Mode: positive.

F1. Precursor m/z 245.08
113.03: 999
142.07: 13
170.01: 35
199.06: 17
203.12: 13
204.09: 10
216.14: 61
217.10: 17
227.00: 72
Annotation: Best ion formula, uncertain: C9H13N2O6+. A better scan would help confirm this. Estimated probability 0.71. Retention time: 11.2 min. CE 35.

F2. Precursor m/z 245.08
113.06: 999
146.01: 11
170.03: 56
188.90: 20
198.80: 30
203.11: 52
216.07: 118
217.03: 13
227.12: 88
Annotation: Best ion formula, uncertain: C9H13N2O6+. A better scan would help confirm this. Retention time: 11.3 min. CE 35.

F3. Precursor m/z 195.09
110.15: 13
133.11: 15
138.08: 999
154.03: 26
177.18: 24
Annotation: Best ion formula, uncertain: C8H11N4O2+. A better scan would help confirm this. Retention time: 11.4 min. CE 35.

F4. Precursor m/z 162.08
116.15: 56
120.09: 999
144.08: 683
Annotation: Best ion formula, uncertain: C6H12NO4+. A better scan would help confirm this. Retention time: 10.8 min. CE 35.

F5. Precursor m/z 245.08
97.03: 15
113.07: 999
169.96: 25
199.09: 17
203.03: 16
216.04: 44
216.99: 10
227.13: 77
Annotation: Best ion formula, uncertain: C9H13N2O6+. A better scan would help confirm this. Retention time: 11.4 min. CE 35.

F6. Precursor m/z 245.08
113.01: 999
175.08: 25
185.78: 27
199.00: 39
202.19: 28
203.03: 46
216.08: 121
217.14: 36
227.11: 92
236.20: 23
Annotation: Best ion formula, uncertain: C9H13N2O6+. A better scan would help confirm this. Estimated probability 0.71. Retention time: 11.1 min. CE 35.

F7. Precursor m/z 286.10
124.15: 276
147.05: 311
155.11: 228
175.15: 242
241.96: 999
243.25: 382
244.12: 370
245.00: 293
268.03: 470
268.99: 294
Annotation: Best ion formula, uncertain: C11H16N3O6+. This ion alone may not settle the call. Retention time: 11.2 min. CE 35.

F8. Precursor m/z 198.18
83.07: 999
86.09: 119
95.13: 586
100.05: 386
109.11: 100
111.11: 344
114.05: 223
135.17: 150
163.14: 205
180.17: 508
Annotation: Best ion formula, uncertain: C12H24NO+. Retention time: 11.1 min. CE 35.

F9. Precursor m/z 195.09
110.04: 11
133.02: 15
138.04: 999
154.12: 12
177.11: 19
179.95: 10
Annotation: Best ion formula, uncertain: C8H11N4O2+. Estimated probability 0.63. Retention time: 11.2 min. CE 35.

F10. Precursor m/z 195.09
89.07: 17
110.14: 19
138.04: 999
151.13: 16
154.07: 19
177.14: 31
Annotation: Best ion formula, uncertain: C8H11N4O2+. A better scan would help confirm this. Retention time: 11.1 min. CE 35.

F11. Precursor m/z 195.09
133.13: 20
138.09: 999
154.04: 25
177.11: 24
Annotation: Best ion formula, uncertain: C8H11N4O2+. A better scan would help confirm this. Retention time: 11.2 min. CE 35.

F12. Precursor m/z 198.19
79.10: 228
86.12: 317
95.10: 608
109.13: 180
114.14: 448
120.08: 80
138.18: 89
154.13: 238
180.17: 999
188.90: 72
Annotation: Best ion formula, uncertain: C12H24NO+. Retention time: 10.8 min. CE 35.

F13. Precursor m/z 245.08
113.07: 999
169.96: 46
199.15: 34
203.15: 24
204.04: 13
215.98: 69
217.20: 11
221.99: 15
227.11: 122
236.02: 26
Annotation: Best ion formula, uncertain: C9H13N2O6+. A better scan would help confirm this. Retention time: 11.2 min. CE 35.

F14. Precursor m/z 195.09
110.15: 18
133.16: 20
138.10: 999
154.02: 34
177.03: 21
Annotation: Best ion formula, uncertain: C8H11N4O2+. A better scan would help confirm this. Retention time: 11.2 min. CE 35.

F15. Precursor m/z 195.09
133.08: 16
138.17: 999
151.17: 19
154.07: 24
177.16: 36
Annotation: Best ion formula, uncertain: C8H11N4O2+. A better scan would help confirm this. Retention time: 11.3 min. CE 35.

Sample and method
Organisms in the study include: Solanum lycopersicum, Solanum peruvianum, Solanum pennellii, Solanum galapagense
Mass spectrometer: LTQ-FT (Thermo Fisher Scientific)
This injection: cultivar: LA0372; organism: Solanum peruvianum; tissue: fruit
Study: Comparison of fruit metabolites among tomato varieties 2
